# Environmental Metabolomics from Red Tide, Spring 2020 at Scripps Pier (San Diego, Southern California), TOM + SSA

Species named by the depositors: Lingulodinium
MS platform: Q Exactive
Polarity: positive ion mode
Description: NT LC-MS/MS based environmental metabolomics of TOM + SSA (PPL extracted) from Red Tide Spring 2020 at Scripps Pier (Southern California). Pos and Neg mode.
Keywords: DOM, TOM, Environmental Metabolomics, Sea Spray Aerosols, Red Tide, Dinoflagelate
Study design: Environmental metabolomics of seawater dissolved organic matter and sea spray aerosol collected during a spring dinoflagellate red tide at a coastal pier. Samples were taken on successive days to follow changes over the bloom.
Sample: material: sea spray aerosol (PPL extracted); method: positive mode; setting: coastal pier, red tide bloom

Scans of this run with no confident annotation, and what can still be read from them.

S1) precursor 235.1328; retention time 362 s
93.070/256 "C7H9+ (C7H10O3 lost)"; 95.086/331 "C7H11+ (C7H8O3 lost)"; 105.070/335 "C8H9+ (C6H10O3 lost)"; 107.086/280 "C8H11+ (C6H8O3 lost)"; 119.086/421 "C9H11+ (C5H8O3 lost)"; 133.101/372; 147.117/308 "C11H15+ (C3H4O3 lost)"; 157.101/247 "C12H13+ (C2H6O3 lost)"; 159.117/420 "C12H15+ (C2H4O3 lost)"; 161.096/249 "C11H13O+ (C3H6O2 lost)"; 173.132/228 "C13H17+ (CH2O3 lost)"; 175.112/366 "C12H15O+ (C2H4O2 lost)"; 189.091/300 "C12H13O2+ (C2H6O lost)"; 189.127/407 "C13H17O+ (CH2O2 lost)"; 217.086/516; 217.122/462 "C14H17O2+ (H2O lost)"; 217.158/309; 235.133/999 "precursor"
Call: Composition C14H19O3+; not identified further. Estimated probability 1.00.

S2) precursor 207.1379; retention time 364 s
93.070/274 "C7H9+ (C6H10O2 lost)"; 105.070/502 "C8H9+ (C5H10O2 lost)"; 107.086/482 "C8H11+ (C5H8O2 lost)"; 119.086/632 "C9H11+ (C4H8O2 lost)"; 121.101/261; 123.081/272; 133.101/478; 147.080/335 "C10H11O+ (C3H8O lost)"; 147.117/723 "C11H15+ (C2H4O2 lost)"; 149.096/519; 161.096/453 "C11H13O+ (C2H6O lost)"; 161.132/580 "C12H17+ (CH2O2 lost)"; 165.091/258 "C10H13O2+ (C3H6 lost)"; 165.127/263 "C11H17O+ (C2H2O lost)"; 179.034/897; 189.091/273; 189.127/553 "C13H17O+ (H2O lost)"; 207.138/999 "precursor"
Call: Composition C13H19O2+; not identified further. Estimated probability 0.99.

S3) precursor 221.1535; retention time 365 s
93.070/360 "C7H9+ (C7H12O2 lost)"; 95.086/368 "C7H11+ (C7H10O2 lost)"; 105.070/474 "C8H9+ (C6H12O2 lost)"; 107.086/400 "C8H11+ (C6H10O2 lost)"; 119.086/601 "C9H11+ (C5H10O2 lost)"; 133.101/613; 147.117/456 "C11H15+ (C3H6O2 lost)"; 161.060/999; 161.096/616 "C11H13O+ (C3H8O lost)"; 161.132/539 "C12H17+ (C2H4O2 lost)"; 163.112/412 "C11H15O+ (C3H6O lost)"; 175.112/761 "C12H15O+ (C2H6O lost)"; 175.148/389 "C13H19+ (CH2O2 lost)"; 179.107/549 "C11H15O2+ (C3H6 lost)"; 203.070/465; 203.107/621; 203.143/490 "C14H19O+ (H2O lost)"; 221.153/902 "precursor"
Call: Composition C14H21O2+; not identified further. Estimated probability 1.00.

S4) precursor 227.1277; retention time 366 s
81.070/635 "C6H9+ (C6H10O4 lost)"; 93.070/595 "C7H9+ (C5H10O4 lost)"; 95.086/583 "C7H11+ (C5H8O4 lost)"; 99.044/400 "C5H7O2+ (C7H12O2 lost)"; 107.086/780 "C8H11+ (C4H8O4 lost)"; 109.101/468 "C8H13+ (C4H6O4 lost)"; 113.060/431 "C6H9O2+ (C6H10O2 lost)"; 121.101/822; 125.096/403 "C8H13O+ (C4H6O3 lost)"; 135.117/415 "C10H15+ (C2H4O4 lost)"; 149.096/424; 153.091/412 "C9H13O2+ (C3H6O2 lost)"; 163.112/699 "C11H15O+ (CH2O2 + H2O lost)"; 167.107/591 "C10H15O2+ (C2H4O2 lost)"; 181.122/775 "C11H17O2+ (CH2O2 lost)"; 191.107/607 "C12H15O2+ (2 H2O lost)"; 209.117/999 "C12H17O3+ (H2O lost)"; 209.152/591
Call: C12H19O4+; most likely C12H18O4 as [M+H]+. No structure assigned. Estimated probability 0.85.

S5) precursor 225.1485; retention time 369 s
81.070/175 "C6H9+ (C7H12O3 lost)"; 95.086/224 "C7H11+ (C6H10O3 lost)"; 99.044/167 "C5H7O2+ (C8H14O lost)"; 107.086/188 "C8H11+ (C5H10O3 lost)"; 119.086/183 "C9H11+ (C4H10O3 lost)"; 121.101/187; 123.081/184; 147.117/209 "C11H15+ (C2H6O3 lost)"; 149.096/183; 153.070/264; 161.132/220 "C12H17+ (CH2O2 + H2O lost)"; 165.091/182 "C10H13O2+ (C3H8O lost)"; 165.127/162 "C11H17O+ (C2H4O2 lost)"; 179.107/165 "C11H15O2+ (C2H6O lost)"; 181.065/999; 207.102/163; 207.138/405 "C13H19O2+ (H2O lost)"; 225.149/314 "precursor"
Call: Composition C13H21O3+; not identified further. Estimated probability 1.00.

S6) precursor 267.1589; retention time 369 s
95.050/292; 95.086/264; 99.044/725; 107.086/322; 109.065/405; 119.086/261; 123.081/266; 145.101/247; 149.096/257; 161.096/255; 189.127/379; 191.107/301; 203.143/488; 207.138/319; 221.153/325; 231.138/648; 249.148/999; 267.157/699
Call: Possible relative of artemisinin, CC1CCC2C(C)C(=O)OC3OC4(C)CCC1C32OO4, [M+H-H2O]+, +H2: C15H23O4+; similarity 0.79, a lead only. Formula candidates: C15H23O4+ (score 0.96, explains 87%). Under C15H23O4+: fragments: 249.148 C15H21O3+, 231.138 C15H19O2+, 221.153 C14H21O2+, 207.138 C13H19O2+, 203.143 C14H19O+, 191.107 C12H15O2+, 189.127 C13H17O+, 161.096 C11H13O+, 145.101 C11H13+, 119.086 C9H11+, 109.065 C7H9O+, 107.086 C8H11+, 99.044 C5H7O2+, 95.086 C7H11+, 95.050 C6H7O+. Precursor loses H2O to 249.148, 2 H2O to 231.138, CH2O2 to 221.153, CH2O2 + H2O to 203.143.

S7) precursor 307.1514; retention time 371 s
81.070/33 "C6H9+"; 93.070/30 "C7H9+"; 95.050/45 "C6H7O+"; 95.086/40 "C7H11+"; 97.065/37 "C6H9O+"; 99.044/62 "C5H7O2+"; 101.060/139 "C5H9O2+"; 107.086/36 "C8H11+"; 109.065/39 "C7H9O+ (C8H15NaO4 lost)"; 113.060/35 "C6H9O2+ (C9H15NaO3 lost)"; 123.081/32; 149.096/45; 151.075/37 "C9H11O2+ (C6H13NaO3 lost)"; 191.107/56 "C12H15O2+ (C3H9NaO3 lost)"; 209.117/84 "C12H17O3+ (C3H7NaO2 lost)"; 227.127/40; 289.142/52 "C15H22NaO4+ (H2O lost)"; 307.151/999 "precursor"
Call: C15H24NaO5+; most likely C15H24O5 as [M+Na]+. No structure assigned. Estimated probability 0.82.

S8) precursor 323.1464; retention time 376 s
81.070/86 "C6H9+"; 93.070/77 "C7H9+"; 95.050/87 "C6H7O+"; 95.086/96 "C7H11+"; 97.065/92 "C6H9O+"; 99.044/128 "C5H7O2+"; 107.086/79 "C8H11+"; 109.065/112 "C7H9O+"; 113.060/138 "C6H9O2+"; 123.081/96; 151.075/71 "C9H11O2+ (C6H13NaO4 lost)"; 179.107/72 "C11H15O2+ (C4H9NaO4 lost)"; 207.101/78 "C12H15O3+ (C3H9NaO3 lost)"; 263.126/148 "C13H20NaO4+ (C2H4O2 lost)"; 287.164/78; 305.137/90 "C15H22NaO5+ (H2O lost)"; 305.174/145; 323.146/999 "precursor"
Call: C15H24NaO6+; most likely C15H24O6 as [M+Na]+. No structure assigned. Estimated probability 0.72.

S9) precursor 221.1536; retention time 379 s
95.086/392 "C7H11+ (C7H10O2 lost)"; 105.070/512 "C8H9+ (C6H12O2 lost)"; 107.086/403 "C8H11+ (C6H10O2 lost)"; 119.086/590 "C9H11+ (C5H10O2 lost)"; 121.101/380; 123.081/372; 133.101/656; 147.117/486 "C11H15+ (C3H6O2 lost)"; 161.060/680; 161.096/587 "C11H13O+ (C3H8O lost)"; 161.132/584 "C12H17+ (C2H4O2 lost)"; 175.112/643 "C12H15O+ (C2H6O lost)"; 175.148/428 "C13H19+ (CH2O2 lost)"; 179.107/375 "C11H15O2+ (C3H6 lost)"; 203.070/376; 203.107/579; 203.143/571 "C14H19O+ (H2O lost)"; 221.153/999 "precursor"
Call: Composition C14H21O2+; not identified further. Estimated probability 1.00.

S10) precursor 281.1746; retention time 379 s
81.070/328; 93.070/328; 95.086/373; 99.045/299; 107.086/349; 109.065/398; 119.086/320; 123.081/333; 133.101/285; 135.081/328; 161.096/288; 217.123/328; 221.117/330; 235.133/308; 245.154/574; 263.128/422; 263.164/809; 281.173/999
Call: Precursor loses H2O to 263.164, 2 H2O to 245.154, C2H6O to 235.133. Small ions: 119.086 C9H11+, 109.065 C7H9O+, 107.086 C8H11+, 99.045 C5H7O2+, 95.086 C7H11+, 93.070 C7H9+, 81.070 C6H9+.

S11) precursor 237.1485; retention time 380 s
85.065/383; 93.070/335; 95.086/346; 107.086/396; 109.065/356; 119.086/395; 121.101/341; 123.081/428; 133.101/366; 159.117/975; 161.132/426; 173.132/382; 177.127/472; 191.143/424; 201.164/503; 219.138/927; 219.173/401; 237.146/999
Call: Precursor loses H2O to 219.138, CH2O2 to 191.143, C2H4O2 to 177.127, CH2O2 + H2O to 173.132. Small ions: 173.132 C13H17+, 161.132 C12H17+, 159.117 C12H15+, 119.086 C9H11+, 109.065 C7H9O+, 107.086 C8H11+, 95.086 C7H11+, 93.070 C7H9+, 85.065 C5H9O+.

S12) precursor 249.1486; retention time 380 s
93.070/165 "C7H9+ (C8H12O3 lost)"; 95.050/160 "C6H7O+ (C9H14O2 lost)"; 95.086/157 "C7H11+ (C8H10O3 lost)"; 105.070/159 "C8H9+ (C7H12O3 lost)"; 107.086/194 "C8H11+ (C7H10O3 lost)"; 119.086/199 "C9H11+ (C6H10O3 lost)"; 133.101/171; 135.081/173; 145.101/156 "C11H13+ (C4H8O3 lost)"; 161.096/207 "C11H13O+ (C4H8O2 lost)"; 163.075/164 "C10H11O2+ (C5H10O lost)"; 189.127/269 "C13H17O+ (C2H4O2 lost)"; 203.107/160 "C13H15O2+ (C2H6O lost)"; 203.143/271 "C14H19O+ (CH2O2 lost)"; 213.091/160; 231.102/329; 231.138/515 "C15H19O2+ (H2O lost)"; 249.148/999 "precursor"
Call: C15H21O3+; most likely C15H20O3 as [M+H]+. No structure assigned. Estimated probability 0.80.

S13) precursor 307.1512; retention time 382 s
81.070/46 "C6H9+"; 93.070/45 "C7H9+"; 95.050/39 "C6H7O+"; 95.086/43 "C7H11+"; 97.065/43 "C6H9O+"; 99.044/67 "C5H7O2+"; 107.086/37 "C8H11+"; 109.065/42 "C7H9O+ (C8H15NaO4 lost)"; 111.044/40 "C6H7O2+ (C9H17NaO3 lost)"; 113.060/45 "C6H9O2+ (C9H15NaO3 lost)"; 121.101/38; 123.081/38; 149.096/48; 191.107/66 "C12H15O2+ (C3H9NaO3 lost)"; 209.117/100 "C12H17O3+ (C3H7NaO2 lost)"; 227.127/53 "C12H19O4+ (C3H5NaO lost)"; 289.143/48 "C15H22NaO4+ (H2O lost)"; 307.152/999 "precursor"
Call: C15H24NaO5+; most likely C15H24O5 as [M+Na]+. No structure assigned. Estimated probability 0.82.

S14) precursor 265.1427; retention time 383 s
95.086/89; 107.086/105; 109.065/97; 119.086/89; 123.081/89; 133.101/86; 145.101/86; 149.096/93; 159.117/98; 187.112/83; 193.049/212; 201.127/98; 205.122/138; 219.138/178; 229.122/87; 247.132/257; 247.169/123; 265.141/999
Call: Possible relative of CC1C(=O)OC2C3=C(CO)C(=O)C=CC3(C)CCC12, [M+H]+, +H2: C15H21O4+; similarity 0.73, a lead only. Formula candidates: C15H21O4+ (score 0.89, explains 87%). Under C15H21O4+: peaks explained: 247.132 C15H19O3+, 229.122 C15H17O2+, 219.138 C14H19O2+, 205.122 C13H17O2+, 201.127 C14H17O+, 193.049 C10H9O4+, 187.112 C13H15O+, 159.117 C12H15+, 145.101 C11H13+, 119.086 C9H11+, 109.065 C7H9O+, 107.086 C8H11+, 95.086 C7H11+. Precursor loses H2O to 247.132, CH2O2 to 219.138, C2H4O2 to 205.122, CH2O2 + H2O to 201.127.

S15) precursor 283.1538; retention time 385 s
81.070/682 "C6H9+"; 93.070/653 "C7H9+ (C8H14O5 lost)"; 95.086/761 "C7H11+ (C8H12O5 lost)"; 99.044/681 "C5H7O2+ (C10H16O3 lost)"; 107.086/783 "C8H11+ (C7H12O5 lost)"; 109.065/664 "C7H9O+ (C8H14O4 lost)"; 119.086/584 "C9H11+ (C6H12O5 lost)"; 121.101/590; 123.081/648; 133.101/652; 159.117/578 "C12H15+ (C3H8O5 lost)"; 205.122/661 "C13H17O2+ (C2H6O3 lost)"; 219.138/953 "C14H19O2+ (CH2O2 + H2O lost)"; 247.133/909 "C15H19O3+ (2 H2O lost)"; 247.170/999; 265.144/984 "C15H21O4+ (H2O lost)"; 265.180/916; 283.153/646 "precursor"
Call: C15H23O5+; most likely C15H22O5 as [M+H]+. No structure assigned. Estimated probability 0.77.
Possible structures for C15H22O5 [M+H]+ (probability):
  artemisinin, CC1CCC2C(C)C(=O)OC3OC4(C)CCC1C32OO4 (19%)
  CC1CCC2C(C)(C=O)OC3OC4(C)CCC1C32OO4 (5%)
  CC1CCC2CC(=O)OC3(C)OC4(C)CCC1C23OO4 (5%)
  CC1CCC2C(C)C(=O)OC3OC4CC1C32OC4(C)O (4%)
  CC1CCC2C(C)C(=O)OC23C2OOC(C)(CCC13)O2 (3%)
  not listed (64%)

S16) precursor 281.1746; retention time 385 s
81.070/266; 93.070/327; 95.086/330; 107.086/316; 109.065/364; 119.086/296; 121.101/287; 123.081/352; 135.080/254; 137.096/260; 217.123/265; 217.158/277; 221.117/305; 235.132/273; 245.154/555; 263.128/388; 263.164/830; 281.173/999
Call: Precursor loses H2O to 263.164, 2 H2O to 245.154, C2H6O to 235.132, CH2O2 + H2O to 217.158. Small ions: 119.086 C9H11+, 109.065 C7H9O+, 107.086 C8H11+, 95.086 C7H11+, 93.070 C7H9+, 81.070 C6H9+.

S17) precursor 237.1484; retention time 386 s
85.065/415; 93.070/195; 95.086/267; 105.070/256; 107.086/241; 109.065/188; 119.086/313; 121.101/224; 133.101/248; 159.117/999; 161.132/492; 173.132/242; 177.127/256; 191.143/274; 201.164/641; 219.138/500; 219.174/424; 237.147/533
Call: Precursor loses H2O to 219.138, CH2O2 to 191.143, C2H4O2 to 177.127, CH2O2 + H2O to 173.132. Small ions: 173.132 C13H17+, 161.132 C12H17+, 159.117 C12H15+, 119.086 C9H11+, 109.065 C7H9O+, 107.086 C8H11+, 105.070 C8H9+, 95.086 C7H11+, 93.070 C7H9+, 85.065 C5H9O+.

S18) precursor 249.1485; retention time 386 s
95.050/173 "C6H7O+ (C9H14O2 lost)"; 95.086/155 "C7H11+ (C8H10O3 lost)"; 105.070/152 "C8H9+ (C7H12O3 lost)"; 107.086/192 "C8H11+ (C7H10O3 lost)"; 119.086/182 "C9H11+ (C6H10O3 lost)"; 123.081/162; 133.101/183; 135.080/192; 149.096/144; 161.096/227 "C11H13O+ (C4H8O2 lost)"; 163.075/240 "C10H11O2+ (C5H10O lost)"; 189.127/228 "C13H17O+ (C2H4O2 lost)"; 191.107/147 "C12H15O2+ (C3H6O lost)"; 203.143/237 "C14H19O+ (CH2O2 lost)"; 213.091/159; 231.102/297; 231.138/445 "C15H19O2+ (H2O lost)"; 249.148/999 "precursor"
Call: C15H21O3+; most likely C15H20O3 as [M+H]+. No structure assigned. Class: Prenol lipids. Estimated probability 0.80.

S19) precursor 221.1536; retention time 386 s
93.070/399 "C7H9+ (C7H12O2 lost)"; 95.086/372 "C7H11+ (C7H10O2 lost)"; 105.070/510 "C8H9+ (C6H12O2 lost)"; 107.086/449 "C8H11+ (C6H10O2 lost)"; 119.086/655 "C9H11+ (C5H10O2 lost)"; 133.101/666; 147.117/476 "C11H15+ (C3H6O2 lost)"; 161.060/683; 161.096/671 "C11H13O+ (C3H8O lost)"; 161.133/594 "C12H17+ (C2H4O2 lost)"; 163.112/373 "C11H15O+ (C3H6O lost)"; 175.112/623 "C12H15O+ (C2H6O lost)"; 175.148/404 "C13H19+ (CH2O2 lost)"; 179.107/364 "C11H15O2+ (C3H6 lost)"; 203.070/367; 203.107/536; 203.143/529 "C14H19O+ (H2O lost)"; 221.153/999 "precursor"
Call: Composition C14H21O2+; not identified further. Estimated probability 1.00.

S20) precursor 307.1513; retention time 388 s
81.070/48 "C6H9+"; 95.050/49 "C6H7O+"; 95.086/49 "C7H11+"; 97.065/64 "C6H9O+"; 99.045/117 "C5H7O2+"; 107.086/45 "C8H11+"; 109.065/47 "C7H9O+ (C8H15NaO4 lost)"; 109.101/45 "C8H13+ (C7H11NaO5 lost)"; 113.060/55 "C6H9O2+ (C9H15NaO3 lost)"; 115.076/61 "C6H11O2+ (C9H13NaO3 lost)"; 149.096/45; 151.075/42 "C9H11O2+ (C6H13NaO3 lost)"; 191.107/70 "C12H15O2+ (C3H9NaO3 lost)"; 209.117/79 "C12H17O3+ (C3H7NaO2 lost)"; 227.127/57 "C12H19O4+ (C3H5NaO lost)"; 289.143/69; 289.180/41; 307.152/999 "precursor"
Call: C15H24NaO5+; most likely C15H24O5 as [M+Na]+. No structure assigned. Estimated probability 0.82.

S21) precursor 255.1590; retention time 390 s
81.070/329 "C6H9+ (C8H14O4 lost)"; 85.065/577 "C5H9O+ (C9H14O3 lost)"; 93.070/301 "C7H9+ (C7H14O4 lost)"; 95.086/439 "C7H11+ (C7H12O4 lost)"; 107.086/349 "C8H11+ (C6H12O4 lost)"; 109.101/336 "C8H13+ (C6H10O4 lost)"; 113.060/283 "C6H9O2+ (C8H14O2 lost)"; 119.086/310 "C9H11+ (C5H12O4 lost)"; 121.101/330; 133.101/289; 159.117/999 "C12H15+ (C2H8O4 lost)"; 161.132/316 "C12H17+ (C2H6O4 lost)"; 173.132/311 "C13H17+ (CH6O4 lost)"; 191.143/429 "C13H19O+ (CH2O2 + H2O lost)"; 201.164/720; 219.138/755 "C14H19O2+ (2 H2O lost)"; 219.174/545; 237.148/663 "C14H21O3+ (H2O lost)"
Call: C14H23O4+; most likely C14H22O4 as [M+H]+. No structure assigned. Estimated probability 0.82.

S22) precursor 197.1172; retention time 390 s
81.070/666 "C6H9+ (C5H8O3 lost)"; 93.070/464 "C7H9+ (C4H8O3 lost)"; 95.086/767 "C7H11+ (C4H6O3 lost)"; 99.044/519 "C5H7O2+ (C6H10O lost)"; 105.070/397 "C8H9+ (C3H8O3 lost)"; 107.086/460 "C8H11+ (C3H6O3 lost)"; 109.065/479 "C7H9O+ (C4H8O2 lost)"; 109.101/676 "C8H13+ (C3H4O3 lost)"; 119.086/508 "C9H11+ (C2H6O3 lost)"; 123.081/598; 133.101/712; 137.096/867; 151.076/358 "C9H11O2+ (C2H6O lost)"; 151.112/760 "C10H15O+ (CH2O2 lost)"; 161.132/489; 179.107/999 "C11H15O2+ (H2O lost)"; 179.143/778; 197.117/591 "precursor"
Call: C11H17O3+; most likely C11H16O3 as [M+H]+. No structure assigned. Estimated probability 0.76.
Possible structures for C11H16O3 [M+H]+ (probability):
  Loliolide, CC1(C)CC(O)CC2(C)OC(=O)C=C12 (19%)
  not listed (81%)

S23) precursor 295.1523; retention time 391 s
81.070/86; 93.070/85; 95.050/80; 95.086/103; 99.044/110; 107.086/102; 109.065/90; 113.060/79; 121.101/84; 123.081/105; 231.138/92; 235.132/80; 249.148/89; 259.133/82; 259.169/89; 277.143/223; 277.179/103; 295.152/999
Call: Precursor loses H2O to 277.143, 2 H2O to 259.133, CH2O2 to 249.148, CH2O2 + H2O to 231.138. Small ions: 113.060 C6H9O2+, 109.065 C7H9O+, 107.086 C8H11+, 99.044 C5H7O2+, 95.086 C7H11+, 95.050 C6H7O+, 93.070 C7H9+, 81.070 C6H9+.

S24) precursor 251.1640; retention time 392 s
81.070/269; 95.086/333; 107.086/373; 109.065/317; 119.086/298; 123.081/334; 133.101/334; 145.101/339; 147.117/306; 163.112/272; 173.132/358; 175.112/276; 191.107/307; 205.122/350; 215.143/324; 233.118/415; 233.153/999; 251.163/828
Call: Precursor loses H2O to 233.153, 2 H2O to 215.143, C2H6O to 205.122. Small ions: 173.132 C13H17+, 163.112 C11H15O+, 147.117 C11H15+, 145.101 C11H13+, 119.086 C9H11+, 109.065 C7H9O+, 107.086 C8H11+, 95.086 C7H11+, 81.070 C6H9+.

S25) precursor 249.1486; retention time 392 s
93.070/133 "C7H9+ (C8H12O3 lost)"; 105.070/131 "C8H9+ (C7H12O3 lost)"; 107.086/154 "C8H11+ (C7H10O3 lost)"; 119.086/140 "C9H11+ (C6H10O3 lost)"; 121.065/134 "C8H9O+ (C7H12O2 lost)"; 123.081/129; 133.101/142; 135.080/133; 159.117/128 "C12H15+ (C3H6O3 lost)"; 161.096/144 "C11H13O+ (C4H8O2 lost)"; 189.091/139 "C12H13O2+ (C3H8O lost)"; 189.127/193 "C13H17O+ (C2H4O2 lost)"; 191.107/133 "C12H15O2+ (C3H6O lost)"; 203.107/145 "C13H15O2+ (C2H6O lost)"; 203.143/221 "C14H19O+ (CH2O2 lost)"; 231.102/305; 231.138/385 "C15H19O2+ (H2O lost)"; 249.148/999 "precursor"
Call: C15H21O3+; most likely C15H20O3 as [M+H]+. No structure assigned. Estimated probability 0.81.
